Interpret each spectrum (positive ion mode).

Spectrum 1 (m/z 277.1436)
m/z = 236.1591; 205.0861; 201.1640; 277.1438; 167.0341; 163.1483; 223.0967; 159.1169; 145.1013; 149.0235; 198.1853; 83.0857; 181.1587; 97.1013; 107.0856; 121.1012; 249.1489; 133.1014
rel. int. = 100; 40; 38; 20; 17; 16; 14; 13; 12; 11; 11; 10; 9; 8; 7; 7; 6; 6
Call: Ion formula C16H21O4+; adduct and structure open. Eluted at 590 s.
Assigned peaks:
  277.1438 = precursor
  249.1489 = C15H21O3+ (loss of CO)
  223.0967 = C12H15O4+ (loss of C4H6)
  205.0861 = C12H13O3+ (loss of C4H8O)
  167.0341 = C8H7O4+
  163.1483 = C12H19+
  159.1169 = C12H15+
  149.0235 = C8H5O3+
  145.1013 = C11H13+
  133.1014 = C10H13+
  121.1012 = C9H13+
  107.0856 = C8H11+
  97.1013 = C7H13+
  83.0857 = C6H11+

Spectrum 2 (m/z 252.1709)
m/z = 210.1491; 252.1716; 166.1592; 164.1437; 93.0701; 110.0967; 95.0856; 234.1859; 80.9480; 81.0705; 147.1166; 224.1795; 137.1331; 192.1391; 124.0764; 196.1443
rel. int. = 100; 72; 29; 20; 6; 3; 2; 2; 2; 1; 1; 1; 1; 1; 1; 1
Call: Best ion formula, uncertain: C13H22N3O2+. Another ion of the same compound would help confirm this. Eluted at 258 s.
Assigned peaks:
  252.1716 = precursor
  210.1491 = C12H20NO2+ (loss of CH2N2)
  166.1592 = C11H20N+ (loss of C2H2N2O2)
  164.1437 = C11H18N+ (loss of C2H4N2O2)
  93.0701 = C7H9+

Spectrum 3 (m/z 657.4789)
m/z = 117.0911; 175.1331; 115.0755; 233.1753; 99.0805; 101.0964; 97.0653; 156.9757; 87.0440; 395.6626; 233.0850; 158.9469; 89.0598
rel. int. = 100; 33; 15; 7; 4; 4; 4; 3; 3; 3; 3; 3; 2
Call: [M+H]+ of C33H68O12, probably PPG (11), CC(O)COC(C)COC(C)COC(C)COC(C)COC(C)COC(C)COC(C)COC(C)COC(C)COC(C)CO. Eluted at 573 s.
Assigned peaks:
  233.1753 = C12H25O4+
  175.1331 = C9H19O3+
  117.0911 = C6H13O2+
  115.0755 = C6H11O2+
  101.0964 = C6H13O+
  99.0805 = C6H11O+
Possible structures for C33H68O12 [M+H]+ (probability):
  PPG (11), CC(O)COC(C)COC(C)COC(C)COC(C)COC(C)COC(C)COC(C)COC(C)COC(C)COC(C)CO (89%)
  none of these (11%)

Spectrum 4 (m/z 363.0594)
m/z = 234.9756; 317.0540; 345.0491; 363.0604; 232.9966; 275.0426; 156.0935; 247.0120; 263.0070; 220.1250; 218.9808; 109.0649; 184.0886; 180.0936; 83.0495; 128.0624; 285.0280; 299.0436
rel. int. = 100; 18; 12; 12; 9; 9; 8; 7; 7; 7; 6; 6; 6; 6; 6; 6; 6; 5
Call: C18H20BrO3+; most likely C18H19BrO3 as [M+H]+. No structure assigned. Eluted at 559 s.
Assigned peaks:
  363.0604 = precursor
  345.0491 = C18H18BrO2+ (loss of H2O)
  317.0540 = C17H18BrO+ (loss of CH2O2)
  299.0436 = C17H16Br+ (loss of CH2O2 + H2O)
  285.0280 = C16H14Br+ (loss of C2H6O3)
  275.0426 = C15H16Br+ (loss of C3H4O3)
  263.0070 = C13H12BrO+
  247.0120 = C13H12Br+
  234.9756 = C11H8BrO+
  232.9966 = C12H10Br+
  218.9808 = C11H8Br+
  109.0649 = C7H9O+
  83.0495 = C5H7O+

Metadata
Source given for the study: environmental samples
MS platform: Q Exactive
Preparation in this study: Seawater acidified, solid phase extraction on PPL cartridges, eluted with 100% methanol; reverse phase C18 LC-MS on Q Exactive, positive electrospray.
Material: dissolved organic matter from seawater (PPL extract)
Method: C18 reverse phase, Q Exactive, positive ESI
Extract: solid phase extraction (PPL), methanol
Title: Lab ETNP 2017 and 2018
Tags: DOM, marine metabolomes
